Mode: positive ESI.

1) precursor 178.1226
other peaks (below 10%):
55.9349, 59.0735, 73.0287, 105.0336 [C7H5O+ benzoyl], 120.0526, 128.9508, 135.9455, 146.9613, 147.0443, 153.9560
main peaks (above 10% of base peak):
58.0656 [C3H8N+ dimethyliminium], 91.0542 [C7H7+ loss of C4H9NO], 119.0491 [C8H7O+ loss of C3H9N], 178.1227 [precursor]
Likely trimethyl(phenacyl)azanium, C[N+](C)(C)CC(=O)c1ccccc1 (C11H16NO, [M]+). (p = 0.77). Retention 98 s.
Structure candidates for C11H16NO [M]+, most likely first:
- trimethyl(phenacyl)azanium, C[N+](C)(C)CC(=O)c1ccccc1, p=0.77
- something else, p=0.23

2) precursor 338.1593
other peaks (below 10%):
188.1070 [C12H14NO+ loss of C5H10O5], 189.1144, 190.1229 [C12H16NO+ loss of C5H8O5], 234.1122 [C13H16NO3+ loss of C4H8O3], 248.1276 [C14H18NO3+ loss of C3H6O3], 295.1721
main peaks (above 10% of base peak):
216.1020 [C13H14NO2+ loss of C4H10O4], 262.1435 [C15H20NO3+ loss of C2H4O3], 263.1467, 294.1694 [C16H24NO4+ loss of CO2], 338.1597 [precursor]
Ion formula probably C17H24NO6+. (p = 0.85). Retention 98 s.

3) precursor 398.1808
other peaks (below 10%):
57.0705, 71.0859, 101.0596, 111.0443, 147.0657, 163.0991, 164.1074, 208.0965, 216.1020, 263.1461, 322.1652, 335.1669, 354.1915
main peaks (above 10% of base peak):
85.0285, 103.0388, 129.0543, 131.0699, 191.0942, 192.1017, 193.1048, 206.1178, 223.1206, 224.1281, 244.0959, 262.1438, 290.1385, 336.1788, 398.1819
By mass alone: 164.1074 C10H14NO+, 103.0388 C4H7O3+, 85.0285 C4H5O2+, 71.0859 C5H11+, 57.0705 C4H9+. Retention 99 s.

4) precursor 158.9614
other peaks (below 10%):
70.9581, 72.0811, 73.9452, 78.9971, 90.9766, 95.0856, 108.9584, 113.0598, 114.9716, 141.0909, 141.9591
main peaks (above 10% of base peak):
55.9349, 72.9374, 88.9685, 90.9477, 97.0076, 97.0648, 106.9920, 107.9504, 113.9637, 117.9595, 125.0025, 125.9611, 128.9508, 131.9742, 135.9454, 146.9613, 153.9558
Reads as inorganic or metal-containing ion. (p = 0.80). Retention 99 s.

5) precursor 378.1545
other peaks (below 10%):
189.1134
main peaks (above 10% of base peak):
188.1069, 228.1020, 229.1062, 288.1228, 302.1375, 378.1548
Formula candidates: C19H24NO7+ (score 0.74, explains 76%). The first would be C19H20O7 as [M+NH4]+. Assuming C19H24NO7+: assigned ions: 302.1375 C17H20NO4+, 288.1228 C16H18NO4+, 228.1020 C14H14NO2+, 188.1069 C12H14NO+. Retention 101 s.

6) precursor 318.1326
other peaks (below 10%):
58.9273, 105.0333 [C7H5O+], 133.1750, 157.8014, 261.1296
main peaks (above 10% of base peak):
149.0599 [C9H9O2+ loss of C8H11NO3], 150.0631, 151.0645, 163.0997 [C10H13NO+•], 272.0914 [C15H14NO4+ loss of C2H6O], 290.1018 [C15H16NO5+ loss of C2H4], 318.1331 [precursor]
Ion formula probably C17H20NO5+. This scan alone may not settle the call. (p = 0.70). Retention 102 s.

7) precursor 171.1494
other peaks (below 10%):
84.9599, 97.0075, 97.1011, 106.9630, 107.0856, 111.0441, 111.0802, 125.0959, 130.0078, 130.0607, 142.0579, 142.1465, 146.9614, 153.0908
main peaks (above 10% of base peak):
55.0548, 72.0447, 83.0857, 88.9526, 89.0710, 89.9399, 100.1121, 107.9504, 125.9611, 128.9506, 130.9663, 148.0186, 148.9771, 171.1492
Likely formula C9H18N2O ([M+H]+, ion C9H19N2O+). Some main peaks are unassigned, so the spectrum may be mixed. Retention 102 s.

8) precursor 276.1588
other peaks (below 10%):
84.9597, 186.1286 [C13H16N+ loss of C3H6O3], 203.1316, 210.9505, 235.1683, 248.1534, 249.1315
main peaks (above 10% of base peak):
248.1283 [C14H18NO3+ loss of C2H4], 276.1589 [precursor]
Ion formula probably C16H22NO3+. (p = 0.67). Retention 102 s.

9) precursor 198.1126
other peaks (below 10%):
69.0702 [C5H9+ loss of C5H7NO3], 71.0496 [C4H7O+ loss of C6H9NO2], 81.0700 [C6H9+ loss of C4H7NO3], 93.0699 [C7H9+ loss of C3H7NO3], 97.0646 [C6H9O+ loss of C4H7NO2], 100.0754 [C5H10NO+ loss of C5H6O2], 107.0855 [C8H11+ loss of C2H5NO3], 109.0645 [C7H9O+ loss of C3H7NO2], 121.1010 [C9H13+ loss of CH3NO3], 126.9553, 135.0806 [C9H11O+ loss of CH5NO2], 151.0388, 153.1105, 155.0700 [C8H11O3+ loss of C2H5N], 181.0860 [C10H13O3+ loss of NH3]
main peaks (above 10% of base peak):
74.0967 [C4H12N+ loss of C6H4O3], 95.0492 [C6H7O+ loss of C4H9NO2], 106.9919, 125.0025, 140.0467 [C7H8O3+•], 152.1070 [C9H14NO+ loss of CH2O2], 158.0027, 174.9857, 176.0129, 180.1019 [C10H14NO2+ loss of H2O], 181.1043, 198.1123 [precursor]
Likely formula C10H15NO3 ([M+H]+, ion C10H16NO3+). (p = 0.81). Retention 103 s.

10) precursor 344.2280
other peaks (below 10%):
106.0368
main peaks (above 10% of base peak):
89.0598 [C4H9O2+], 105.0336 [C7H5O+], 133.0859 [C6H13O3+], 163.0754 [C10H11O2+ loss of C4H23NO6], 164.0788, 177.1119 [C8H17O4+ loss of C6H17NO4], 327.2010 [C14H31O8+ loss of NH3]
[M+NH4]+ of C14H30O8; best candidate, uncertain: heptaethylene glycol, OCCOCCOCCOCCOCCOCCOCCO. Likely class: Organooxygen compounds. (p = 0.59). Retention 103 s.
Structure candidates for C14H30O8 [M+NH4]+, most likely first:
- heptaethylene glycol, OCCOCCOCCOCCOCCOCCOCCO, p=0.59
- something else, p=0.41

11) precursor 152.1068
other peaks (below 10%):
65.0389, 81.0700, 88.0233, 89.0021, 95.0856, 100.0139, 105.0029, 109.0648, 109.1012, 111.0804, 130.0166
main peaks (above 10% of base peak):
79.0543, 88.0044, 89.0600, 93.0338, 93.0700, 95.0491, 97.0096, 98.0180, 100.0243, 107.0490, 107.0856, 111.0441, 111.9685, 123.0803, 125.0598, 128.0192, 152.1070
Ion formula probably C9H14NO+. Retention 103 s.

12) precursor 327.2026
other peaks (below 10%):
66.0468, 98.9841, 116.1253, 117.8390, 117.9139, 127.1578, 130.1170, 132.1449, 146.9851, 175.7934, 177.1130 [C8H17O4+ loss of C6H14O4], 241.8903, 281.0634, 300.0416
main peaks (above 10% of base peak):
89.0598 [C4H9O2+], 133.0860 [C6H13O3+ loss of C8H18O5], 212.0700, 280.0605, 283.1743 [C12H27O7+ loss of C2H4O], 284.1274
Likely heptaethylene glycol, OCCOCCOCCOCCOCCOCCOCCO (C14H30O8, [M+H]+). Likely class: Organooxygen compounds. (p = 0.89). Retention 103 s.
Structure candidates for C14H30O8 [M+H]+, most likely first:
- heptaethylene glycol, OCCOCCOCCOCCOCCOCCOCCO, p=0.89
- something else, p=0.11

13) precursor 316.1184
other peaks (below 10%):
241.1051, 273.1316, 316.1172 [precursor]
main peaks (above 10% of base peak):
105.0335 [C7H5O+], 149.0598 [C9H9O2+ loss of C8H9NO3], 150.0630, 240.1019 [C15H14NO2+ loss of C2H4O3], 272.1277 [C16H18NO3+ loss of CO2]
Likely formula C17H17NO5 ([M+H]+, ion C17H18NO5+). (p = 0.89). Retention 103 s.

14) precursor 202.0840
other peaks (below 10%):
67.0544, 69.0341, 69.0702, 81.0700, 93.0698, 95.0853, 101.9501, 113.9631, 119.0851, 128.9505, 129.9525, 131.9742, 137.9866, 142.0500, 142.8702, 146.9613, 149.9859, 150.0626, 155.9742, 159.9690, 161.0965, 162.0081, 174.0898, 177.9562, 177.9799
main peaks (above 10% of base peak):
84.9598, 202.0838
Composition C10H13NNaO2+; not identified further. This ion alone may not settle the call. Retention 104 s.

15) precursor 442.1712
other peaks (below 10%):
150.0914 [C9H12NO+], 177.0786, 184.1443, 210.1120 [C11H16NO3+], 223.8805, 232.9259, 336.6731, 398.1797 [C19H28NO8+ loss of CO2]
main peaks (above 10% of base peak):
178.0862 [C10H12NO2+], 179.0899, 442.1716 [precursor]
Ion formula probably C20H28NO10+. (p = 0.68). Retention 105 s.

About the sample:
Organism or sample type: Homo sapiens
Instrument: Q Exactive
This injection: extract: ethanol-water (9:1); method: C18 reverse phase, positive ESI, Q Exactive
